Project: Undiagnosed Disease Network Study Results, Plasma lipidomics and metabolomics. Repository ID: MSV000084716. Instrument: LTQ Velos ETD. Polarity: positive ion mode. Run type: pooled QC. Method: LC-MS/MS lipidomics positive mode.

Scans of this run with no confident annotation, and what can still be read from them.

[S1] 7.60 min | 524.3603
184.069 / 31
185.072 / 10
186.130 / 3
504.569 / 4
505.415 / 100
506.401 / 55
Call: The ion is C26H53NO7P+. The selected precursor is its M+2 isotope peak.

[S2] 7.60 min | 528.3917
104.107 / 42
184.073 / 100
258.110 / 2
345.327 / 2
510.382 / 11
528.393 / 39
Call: Mass differences fit H2O to 510.382. Fragments with one fitting formula: 104.107 C5H14NO+. Commonly read as 104.107 (choline), though other structures fit.

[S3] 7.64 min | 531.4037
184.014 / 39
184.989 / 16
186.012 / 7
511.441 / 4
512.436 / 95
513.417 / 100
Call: Tentative composition C33H55O5+. A better scan would help confirm this. Much of the strong signal is not assigned to this ion.

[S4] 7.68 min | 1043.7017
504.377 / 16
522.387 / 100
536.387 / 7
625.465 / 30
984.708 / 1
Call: The ion is C52H105N2O14P2+. A better scan would help confirm this. Much of the strong signal is not assigned to this ion.

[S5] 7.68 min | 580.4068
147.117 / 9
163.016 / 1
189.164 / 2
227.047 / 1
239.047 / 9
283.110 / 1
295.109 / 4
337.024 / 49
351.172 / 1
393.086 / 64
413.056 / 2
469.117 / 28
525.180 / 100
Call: Tentative composition C28H59N3O7P+. A better scan would help confirm this. Much of the strong signal is not assigned to this ion.

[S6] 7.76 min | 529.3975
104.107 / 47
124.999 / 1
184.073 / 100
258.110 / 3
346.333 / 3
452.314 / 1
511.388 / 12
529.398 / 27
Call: Formula candidates: C25H58N2O7P+ (score 0.09, explains 93%). Mass differences fit H2O to 511.388. Fragments with one fitting formula: 104.107 C5H14NO+. Commonly read as 104.107 (choline), though other structures fit.

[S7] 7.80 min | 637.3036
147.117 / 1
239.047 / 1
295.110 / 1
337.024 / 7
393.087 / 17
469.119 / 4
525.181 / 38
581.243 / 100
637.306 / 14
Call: Tentative composition C33H51O8P2+. Another ion of the same compound would help confirm this.
Fragment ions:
  337.024 C11H15O8P2+
  393.087 C15H23O8P2+
  469.119 C21H27O8P2+ (C12H24 lost)
  525.181 C25H35O8P2+ (C8H16 lost)
  581.243 C29H43O8P2+ (C4H8 lost)
  637.306 C33H51O8P2+ precursor

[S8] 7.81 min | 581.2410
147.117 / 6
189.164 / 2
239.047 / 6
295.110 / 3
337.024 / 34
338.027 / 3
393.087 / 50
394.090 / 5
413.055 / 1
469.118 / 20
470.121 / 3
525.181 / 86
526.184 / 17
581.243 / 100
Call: Formula candidates: C30H37N4O6S+ (score 0.09, explains 87%). Mass differences fit C4H8 to 525.181. Fragments with one fitting formula: 147.117 C11H15+.

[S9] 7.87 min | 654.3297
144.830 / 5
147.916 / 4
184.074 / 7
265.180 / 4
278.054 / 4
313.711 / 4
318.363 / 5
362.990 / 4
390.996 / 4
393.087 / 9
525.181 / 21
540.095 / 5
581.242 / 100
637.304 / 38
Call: Tentative composition C33H54NO8P2+.
Candidates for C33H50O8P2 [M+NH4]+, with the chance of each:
  CC(C)(C)c1ccc(OP2(=O)OCC3(CO2)COP(=O)(Oc2ccc(C(C)(C)C)cc2C(C)(C)C)OC3)c(C(C)(C)C)c1 (33%)
  other (67%)
Fragment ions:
  265.180 C16H25O3+
  525.181 C25H35O8P2+ (C8H19N lost)
  581.242 C29H43O8P2+ (C4H11N lost)
  637.304 C33H51O8P2+ (NH3 lost)

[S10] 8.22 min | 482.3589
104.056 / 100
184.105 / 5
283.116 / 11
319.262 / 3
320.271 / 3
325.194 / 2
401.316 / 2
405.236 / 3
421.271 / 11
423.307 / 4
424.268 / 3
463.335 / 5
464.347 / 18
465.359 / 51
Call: The ion is C24H53NO6P+. A better scan would help confirm this. Much of the strong signal is not assigned to this ion.

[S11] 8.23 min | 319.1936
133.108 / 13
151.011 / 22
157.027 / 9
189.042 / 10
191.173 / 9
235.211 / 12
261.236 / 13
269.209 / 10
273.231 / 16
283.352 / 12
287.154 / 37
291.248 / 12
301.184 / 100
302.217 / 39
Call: Tentative composition C15H28NO6+. The selected precursor is its M+1 isotope peak.

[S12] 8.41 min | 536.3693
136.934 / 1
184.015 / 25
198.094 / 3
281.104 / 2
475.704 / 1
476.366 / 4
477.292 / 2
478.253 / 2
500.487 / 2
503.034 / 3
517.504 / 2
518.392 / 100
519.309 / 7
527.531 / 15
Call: The ion is C27H55NO7P+. A better scan would help confirm this. Much of the strong signal is not assigned to this ion.

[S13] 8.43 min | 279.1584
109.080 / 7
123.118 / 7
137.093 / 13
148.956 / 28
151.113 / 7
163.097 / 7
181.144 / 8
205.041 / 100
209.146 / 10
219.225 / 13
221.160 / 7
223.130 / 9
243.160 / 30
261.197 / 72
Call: The ion is C16H23O4+. A better scan would help confirm this. Much of the strong signal is not assigned to this ion.

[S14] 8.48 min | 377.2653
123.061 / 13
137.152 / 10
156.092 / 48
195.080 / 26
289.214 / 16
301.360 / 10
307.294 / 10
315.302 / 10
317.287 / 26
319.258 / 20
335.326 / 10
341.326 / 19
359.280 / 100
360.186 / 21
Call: Tentative composition C21H38NaO4+. Another ion of the same compound would help confirm this.

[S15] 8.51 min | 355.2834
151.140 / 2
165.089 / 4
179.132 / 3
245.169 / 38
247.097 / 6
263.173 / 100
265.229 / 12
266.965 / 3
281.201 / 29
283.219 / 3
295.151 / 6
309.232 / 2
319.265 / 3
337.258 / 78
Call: Tentative composition C21H39O4+. Much of the strong signal is not assigned to this ion.

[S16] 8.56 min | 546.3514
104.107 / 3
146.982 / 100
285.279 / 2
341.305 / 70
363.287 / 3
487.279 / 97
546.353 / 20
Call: Probably LPC 18:0, C26H54NO7P, as [M+Na]+.
Fragment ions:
  146.982 C2H5NaO4P+
  341.305 C21H41O3+
  487.279 C23H45NaO7P+ (C3H9N lost)
  546.353 C26H54NNaO7P+ precursor

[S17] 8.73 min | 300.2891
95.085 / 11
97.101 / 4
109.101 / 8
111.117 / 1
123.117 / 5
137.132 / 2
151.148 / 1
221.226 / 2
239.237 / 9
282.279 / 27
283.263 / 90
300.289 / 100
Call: Likely Palmitoylethanolamide, CCCCCCCCCCCCCCCC(=O)NCCO or a close isomer (C18H37NO2, [M+H]+). Likely class: Organonitrogen compounds.
Candidates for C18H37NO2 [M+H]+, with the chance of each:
  Palmitoylethanolamide, CCCCCCCCCCCCCCCC(=O)NCCO (75%)
  2-aminoethyl hexadecanoate, CCCCCCCCCCCCCCCC(=O)OCCN (4%)
  other (21%)
Fragment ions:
  95.085 C7H11+
  109.101 C8H13+ (C10H25NO2 lost)
  123.117 C9H15+ (C9H23NO2 lost)
  239.237 C16H31O+ (C2H7NO lost)
  282.279 C18H36NO+ (H2O lost)
  283.263 C18H35O2+ (NH3 lost)
  300.289 C18H38NO2+ precursor

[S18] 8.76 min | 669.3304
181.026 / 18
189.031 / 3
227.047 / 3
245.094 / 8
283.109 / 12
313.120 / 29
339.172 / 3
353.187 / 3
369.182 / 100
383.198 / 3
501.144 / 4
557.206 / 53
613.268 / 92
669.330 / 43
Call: Formula candidates: C34H55O9P2+ (score 0.09, explains 100%). Mass differences fit C4H8 to 613.268.

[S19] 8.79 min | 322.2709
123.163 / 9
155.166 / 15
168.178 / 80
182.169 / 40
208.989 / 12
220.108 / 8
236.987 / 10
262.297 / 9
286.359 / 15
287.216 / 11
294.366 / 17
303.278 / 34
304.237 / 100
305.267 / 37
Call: The ion is C18H37NNaO2+. Another ion of the same compound would help confirm this. Much of the strong signal is not assigned to this ion.

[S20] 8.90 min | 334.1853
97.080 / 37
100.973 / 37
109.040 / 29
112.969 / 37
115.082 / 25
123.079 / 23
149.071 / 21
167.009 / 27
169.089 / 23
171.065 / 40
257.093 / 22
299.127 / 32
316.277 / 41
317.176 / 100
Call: Fragments with one fitting formula: 109.040 C5H5N2O+.

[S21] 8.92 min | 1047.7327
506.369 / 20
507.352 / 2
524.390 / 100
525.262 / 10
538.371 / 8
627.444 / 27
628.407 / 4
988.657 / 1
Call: The ion is C52H109N2O14P2+. A better scan would help confirm this. Much of the strong signal is not assigned to this ion.

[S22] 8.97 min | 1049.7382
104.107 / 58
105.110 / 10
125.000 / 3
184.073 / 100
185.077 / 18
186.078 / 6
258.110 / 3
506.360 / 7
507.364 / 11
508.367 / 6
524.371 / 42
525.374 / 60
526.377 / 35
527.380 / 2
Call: The ion is C52H109N2O14P2+. The selected precursor is its M+2 isotope peak.

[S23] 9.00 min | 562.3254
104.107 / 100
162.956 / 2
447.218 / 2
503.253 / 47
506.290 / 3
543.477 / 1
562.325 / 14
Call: Tentatively the lipid LPC 18:0 (C26H54NO7P, [M+K]+).
Fragment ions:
  104.107 C5H14NO+
  503.253 C23H45KO7P+ (C3H9N lost)
  562.325 C26H54KNO7P+ precursor

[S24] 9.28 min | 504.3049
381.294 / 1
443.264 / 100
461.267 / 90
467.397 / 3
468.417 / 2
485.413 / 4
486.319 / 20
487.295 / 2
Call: The ion is C23H48NNaO7P+. A better scan would help confirm this. Much of the strong signal is not assigned to this ion.

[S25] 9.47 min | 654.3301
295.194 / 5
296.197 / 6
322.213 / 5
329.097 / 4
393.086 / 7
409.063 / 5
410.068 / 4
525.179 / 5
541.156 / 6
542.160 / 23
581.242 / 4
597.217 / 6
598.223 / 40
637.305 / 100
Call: Tentative composition C33H54NO8P2+. The call may need more than this one scan.
Candidates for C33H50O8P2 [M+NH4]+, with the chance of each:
  CC(C)(C)c1ccc(OP2(=O)OCC3(CO2)COP(=O)(Oc2ccc(C(C)(C)C)cc2C(C)(C)C)OC3)c(C(C)(C)C)c1 (34%)
  other (66%)
Fragment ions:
  296.197 C13H31NO4P+
  322.213 C15H33NO4P+
  393.086 C15H23O8P2+
  525.179 C25H35O8P2+ (C8H19N lost)
  637.305 C33H51O8P2+ (NH3 lost)

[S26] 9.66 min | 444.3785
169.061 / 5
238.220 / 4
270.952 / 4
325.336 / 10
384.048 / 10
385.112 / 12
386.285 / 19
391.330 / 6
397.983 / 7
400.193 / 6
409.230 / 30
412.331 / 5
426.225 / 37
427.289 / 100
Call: Reads as siloxane background ion. A better scan would help confirm this.

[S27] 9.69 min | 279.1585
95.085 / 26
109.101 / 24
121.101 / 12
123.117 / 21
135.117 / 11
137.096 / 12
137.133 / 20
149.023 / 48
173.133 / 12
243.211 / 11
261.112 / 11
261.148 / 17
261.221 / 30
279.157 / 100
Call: Likely formula C16H22O4 ([M+H]+, ion C16H23O4+). Likely class: Benzene and substituted derivatives.
Candidates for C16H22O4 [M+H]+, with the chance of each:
  Dibutyl phthalate, CCCCOC(=O)c1ccccc1C(=O)OCCCC (30%)
  Diisobutyl phthalate, CC(C)COC(=O)c1ccccc1C(=O)OCC(C)C (10%)
  MEHP, CCCCC(CC)COC(=O)c1ccccc1C(=O)O (4%)
  other (56%)
Fragment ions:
  95.085 C7H11+ (C9H12O4 lost)
  109.101 C8H13+ (C8H10O4 lost)
  121.101 C9H13+ (C7H10O4 lost)
  123.117 C9H15+ (C7H8O4 lost)
  135.117 C10H15+ (C6H8O4 lost)
  137.096 C9H13O+ (C7H10O3 lost)
  137.133 C10H17+ (C6H6O4 lost)
  149.023 C8H5O3+ (C8H18O lost)
  173.133 C13H17+ (C3H6O4 lost)
  261.148 C16H21O3+ (H2O lost)
  279.157 C16H23O4+ precursor

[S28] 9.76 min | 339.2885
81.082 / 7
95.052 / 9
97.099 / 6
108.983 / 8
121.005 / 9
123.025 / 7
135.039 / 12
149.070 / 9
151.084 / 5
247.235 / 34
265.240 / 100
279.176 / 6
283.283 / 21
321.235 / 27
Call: Tentative composition C21H39O3+. A better scan would help confirm this. Much of the strong signal is not assigned to this ion.

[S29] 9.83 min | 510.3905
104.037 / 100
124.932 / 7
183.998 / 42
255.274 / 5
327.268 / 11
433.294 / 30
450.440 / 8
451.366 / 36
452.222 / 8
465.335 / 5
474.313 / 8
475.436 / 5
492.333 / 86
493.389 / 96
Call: Tentative composition C26H57NO6P+.
